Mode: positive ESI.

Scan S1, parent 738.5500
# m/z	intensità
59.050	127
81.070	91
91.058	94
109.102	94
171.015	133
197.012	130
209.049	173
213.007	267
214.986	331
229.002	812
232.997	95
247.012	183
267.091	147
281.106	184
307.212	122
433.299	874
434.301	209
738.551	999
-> Ion formula C40H77NNaO9+; adduct and structure open. Another ion of the same compound would help confirm this. It comes off at 6.5 min.

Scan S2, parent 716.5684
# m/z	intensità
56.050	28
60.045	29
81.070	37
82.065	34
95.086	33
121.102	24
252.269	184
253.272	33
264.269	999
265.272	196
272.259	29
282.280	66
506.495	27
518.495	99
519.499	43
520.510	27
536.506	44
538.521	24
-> Likely the lipid HexCer 34:1;O3 (C40H77NO9, [M+H]+). Estimated probability 0.73. It comes off at 6.5 min.
Peak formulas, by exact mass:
- 252.269 C17H34N+
- 264.269 C18H34N+
- 282.280 C18H36NO+
- 518.495 C34H64NO2+
- 536.506 C34H66NO3+

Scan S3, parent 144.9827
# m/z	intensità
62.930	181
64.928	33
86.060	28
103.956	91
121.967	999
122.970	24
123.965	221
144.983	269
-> Reads as inorganic or metal-containing ion. Estimated probability 0.80. It comes off at 6.5 min.

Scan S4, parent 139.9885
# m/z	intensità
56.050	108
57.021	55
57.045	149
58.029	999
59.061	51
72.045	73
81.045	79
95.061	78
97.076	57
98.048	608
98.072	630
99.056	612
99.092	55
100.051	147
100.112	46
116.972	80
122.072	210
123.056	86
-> No confident formula. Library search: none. It comes off at 6.6 min.

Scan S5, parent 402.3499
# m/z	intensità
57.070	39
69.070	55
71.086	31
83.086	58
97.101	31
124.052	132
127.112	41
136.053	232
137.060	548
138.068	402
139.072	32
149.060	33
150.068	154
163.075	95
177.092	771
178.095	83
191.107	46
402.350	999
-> Fragments with one fitting formula: 137.060 C8H9O2+, 127.112 C8H15O+, 83.086 C6H11+, 69.070 C5H9+, 57.070 C4H9+. No confident formula. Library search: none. It comes off at 6.5 min.

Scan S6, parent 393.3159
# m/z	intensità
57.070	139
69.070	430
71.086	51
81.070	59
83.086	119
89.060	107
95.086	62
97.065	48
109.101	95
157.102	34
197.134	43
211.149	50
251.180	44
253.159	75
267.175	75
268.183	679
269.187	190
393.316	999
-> Tentatively Ergosta-4,6,8(14),22-tetraen-3-one, CC(C)C(C)C=CC(C)C1CCC2=C3C=CC4=CC(=O)CCC4(C)C3CCC21C (C28H40O, [M+H]+). Estimated probability 0.66. It comes off at 6.5 min.
Peak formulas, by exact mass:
- 57.070 C4H9+
- 69.070 C5H9+
- 71.086 C5H11+
- 81.070 C6H9+
- 83.086 C6H11+
- 95.086 C7H11+
- 97.065 C6H9O+
- 109.101 C8H13+
- 157.102 C12H13+
- 197.134 C15H17+
- 211.149 C16H19+
- 251.180 C19H23+
- 253.159 C18H21O+
- 267.175 C19H23O+
- 268.183 C19H24O+•
- 393.316 C28H41O+ (precursor)
Candidates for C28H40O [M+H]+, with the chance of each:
- Ergosta-4,6,8(14),22-tetraen-3-one, CC(C)C(C)C=CC(C)C1CCC2=C3C=CC4=CC(=O)CCC4(C)C3CCC21C 0.66
- other 0.34

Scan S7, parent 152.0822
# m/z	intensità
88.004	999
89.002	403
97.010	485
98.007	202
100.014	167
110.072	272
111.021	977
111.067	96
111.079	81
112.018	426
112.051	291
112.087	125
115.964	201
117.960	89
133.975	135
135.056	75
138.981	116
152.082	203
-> Ion formula probably C7H10N3O+. This scan alone may not settle the call. Much of the strong signal is not assigned to this ion. It comes off at 6.6 min.

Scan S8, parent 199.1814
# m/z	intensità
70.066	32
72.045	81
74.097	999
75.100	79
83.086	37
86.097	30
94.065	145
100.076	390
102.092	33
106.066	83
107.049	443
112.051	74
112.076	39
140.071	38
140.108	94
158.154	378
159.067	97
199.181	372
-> Ion formula probably C11H23N2O+. Likely class: Organic carbonic acids and derivatives. Estimated probability 0.87. It comes off at 6.5 min.
Peak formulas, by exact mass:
- 72.045 C3H6NO+
- 74.097 C4H12N+
- 94.065 C6H8N+
- 100.076 C5H10NO+
- 106.066 C7H8N+
- 107.049 C7H7O+
- 140.108 C8H14NO+
- 158.154 C9H20NO+
- 199.181 C11H23N2O+ (precursor)

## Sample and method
Sample origin: Mus musculus
Instrument: Q Exactive
Sample: material: feces
Project: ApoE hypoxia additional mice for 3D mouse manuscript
Tags: bile acids, murine
